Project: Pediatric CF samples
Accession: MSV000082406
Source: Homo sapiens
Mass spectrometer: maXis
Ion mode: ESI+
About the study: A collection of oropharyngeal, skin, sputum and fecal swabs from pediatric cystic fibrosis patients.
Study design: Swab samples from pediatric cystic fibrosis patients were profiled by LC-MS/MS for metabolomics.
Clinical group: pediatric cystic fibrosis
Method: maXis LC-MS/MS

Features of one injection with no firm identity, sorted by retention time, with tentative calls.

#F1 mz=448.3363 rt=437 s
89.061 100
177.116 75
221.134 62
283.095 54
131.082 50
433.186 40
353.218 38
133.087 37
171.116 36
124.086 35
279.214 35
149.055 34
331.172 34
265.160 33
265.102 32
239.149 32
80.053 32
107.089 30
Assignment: By mass alone: 171.116 C13H15+, 124.086 C6H10N3+.

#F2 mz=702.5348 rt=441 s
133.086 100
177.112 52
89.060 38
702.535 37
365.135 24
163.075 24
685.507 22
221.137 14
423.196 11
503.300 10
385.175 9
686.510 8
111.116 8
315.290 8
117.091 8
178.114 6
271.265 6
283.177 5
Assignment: Tentative composition C35H76NO12+. (p = 0.63).
Ranked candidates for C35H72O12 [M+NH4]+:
- CCCCCCCCCCCCCOCCOCCOCCOCCOCCOCCOCCOCCOCCOCCOCCO: 0.34
- CC(C)CCCCCCCCCCOCCOCCOCCOCCOCCOCCOCCOCCOCCOCCOCCO: 0.04
- other: 0.62

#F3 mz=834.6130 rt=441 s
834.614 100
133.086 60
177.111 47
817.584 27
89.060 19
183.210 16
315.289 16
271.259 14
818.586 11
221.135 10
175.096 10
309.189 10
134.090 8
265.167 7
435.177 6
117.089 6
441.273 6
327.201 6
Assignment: Tentative composition C41H88NO15+. (p = 0.68).
Ranked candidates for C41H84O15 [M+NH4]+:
- CCCCCCCCCCCCCOCCOCCOCCOCCOCCOCCOCCOCCOCCOCCOCCOCCOCCOCCO: 0.32
- CC(C)CCCCCCCCCCOCCOCCOCCOCCOCCOCCOCCOCCOCCOCCOCCOCCOCCOCCO: 0.05
- other: 0.63

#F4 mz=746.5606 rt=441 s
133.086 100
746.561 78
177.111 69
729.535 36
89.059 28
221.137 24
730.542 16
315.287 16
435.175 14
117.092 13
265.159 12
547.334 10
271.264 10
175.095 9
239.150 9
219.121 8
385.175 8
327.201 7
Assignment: Tentative composition C37H80NO13+. (p = 0.53).
Ranked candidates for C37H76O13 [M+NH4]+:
- CCCCCCCCCCCCCOCCOCCOCCOCCOCCOCCOCCOCCOCCOCCOCCOCCO: 0.28
- CC(C)CCCCCCCCCCOCCOCCOCCOCCOCCOCCOCCOCCOCCOCCOCCOCCO: 0.04
- CCCCCCC(CCCCC)COCCOCCOCCOCCOCCOCCOCCOCCOCCOCCOCCOCCO: 0.03
- other: 0.65

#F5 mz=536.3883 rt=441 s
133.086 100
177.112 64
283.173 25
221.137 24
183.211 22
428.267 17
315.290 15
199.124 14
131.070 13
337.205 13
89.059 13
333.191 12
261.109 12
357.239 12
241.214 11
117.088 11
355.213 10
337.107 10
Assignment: By mass alone: 131.070 C6H11O3+, 89.059 C4H9O2+.

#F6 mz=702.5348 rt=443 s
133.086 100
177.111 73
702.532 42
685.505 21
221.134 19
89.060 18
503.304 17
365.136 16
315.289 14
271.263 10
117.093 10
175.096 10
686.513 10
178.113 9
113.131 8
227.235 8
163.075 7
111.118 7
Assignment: Likely formula C35H72O12 ([M+NH4]+, ion C35H76NO12+). (p = 0.77).
Ranked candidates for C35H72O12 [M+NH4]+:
- CCCCCCCCCCCCCOCCOCCOCCOCCOCCOCCOCCOCCOCCOCCOCCO: 0.32
- CC(C)CCCCCCCCCCOCCOCCOCCOCCOCCOCCOCCOCCOCCOCCOCCO: 0.04
- other: 0.64

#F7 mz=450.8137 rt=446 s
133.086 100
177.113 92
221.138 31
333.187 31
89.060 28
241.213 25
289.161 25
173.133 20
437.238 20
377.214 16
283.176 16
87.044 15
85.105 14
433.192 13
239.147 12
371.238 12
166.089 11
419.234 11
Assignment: By mass alone: 133.086 C6H13O3+, 87.044 C4H7O2+. Commonly read as 133.086 (polyethylene glycol unit), though other structures fit.

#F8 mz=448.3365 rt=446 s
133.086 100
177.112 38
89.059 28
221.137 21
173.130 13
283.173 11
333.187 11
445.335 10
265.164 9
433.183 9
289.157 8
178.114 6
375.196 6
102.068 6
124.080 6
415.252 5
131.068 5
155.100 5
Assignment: By mass alone: 133.086 C6H13O3+, 89.059 C4H9O2+. Commonly read as 133.086 (polyethylene glycol unit), 89.059 (polyethylene glycol unit), though other structures fit.
